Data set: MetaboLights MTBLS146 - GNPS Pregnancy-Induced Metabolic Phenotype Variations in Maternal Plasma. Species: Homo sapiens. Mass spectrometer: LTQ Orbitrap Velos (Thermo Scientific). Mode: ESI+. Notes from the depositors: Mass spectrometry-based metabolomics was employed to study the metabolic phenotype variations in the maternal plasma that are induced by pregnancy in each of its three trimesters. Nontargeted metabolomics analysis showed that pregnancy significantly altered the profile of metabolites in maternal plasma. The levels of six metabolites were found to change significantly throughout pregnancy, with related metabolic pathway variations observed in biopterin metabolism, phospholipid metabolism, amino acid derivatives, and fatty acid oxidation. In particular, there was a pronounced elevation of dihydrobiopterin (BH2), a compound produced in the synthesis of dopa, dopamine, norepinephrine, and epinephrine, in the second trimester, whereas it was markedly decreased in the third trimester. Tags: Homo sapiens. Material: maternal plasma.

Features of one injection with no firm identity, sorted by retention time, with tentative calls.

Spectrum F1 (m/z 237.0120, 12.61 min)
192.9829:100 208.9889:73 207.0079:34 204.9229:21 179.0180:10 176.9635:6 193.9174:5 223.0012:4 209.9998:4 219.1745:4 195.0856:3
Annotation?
Likely inorganic or metal-containing ion. A better scan would help confirm this.

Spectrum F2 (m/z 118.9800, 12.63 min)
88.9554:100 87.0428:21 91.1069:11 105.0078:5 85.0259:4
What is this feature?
Likely inorganic or metal-containing ion. A better scan would help confirm this.

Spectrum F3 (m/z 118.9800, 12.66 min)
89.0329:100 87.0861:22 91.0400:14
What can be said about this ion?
Likely inorganic or metal-containing ion. A better scan would help confirm this.

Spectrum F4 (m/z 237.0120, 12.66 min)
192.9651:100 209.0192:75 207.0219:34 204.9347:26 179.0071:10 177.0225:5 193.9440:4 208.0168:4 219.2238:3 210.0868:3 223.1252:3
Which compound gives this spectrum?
Likely inorganic or metal-containing ion. A better scan would help confirm this.

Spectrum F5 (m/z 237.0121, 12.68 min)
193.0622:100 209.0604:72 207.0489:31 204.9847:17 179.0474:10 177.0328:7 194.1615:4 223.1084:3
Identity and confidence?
Likely inorganic or metal-containing ion. A better scan would help confirm this.

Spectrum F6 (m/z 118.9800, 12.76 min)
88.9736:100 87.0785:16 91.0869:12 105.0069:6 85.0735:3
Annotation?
Likely inorganic or metal-containing ion. A better scan would help confirm this.

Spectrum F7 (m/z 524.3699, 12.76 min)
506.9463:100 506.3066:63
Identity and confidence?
Ion formula probably C26H55NO7P+. A better scan would help confirm this. Some main peaks are unassigned, so the spectrum may be mixed.

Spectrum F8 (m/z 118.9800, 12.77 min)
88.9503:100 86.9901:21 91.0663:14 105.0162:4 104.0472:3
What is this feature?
Likely inorganic or metal-containing ion.
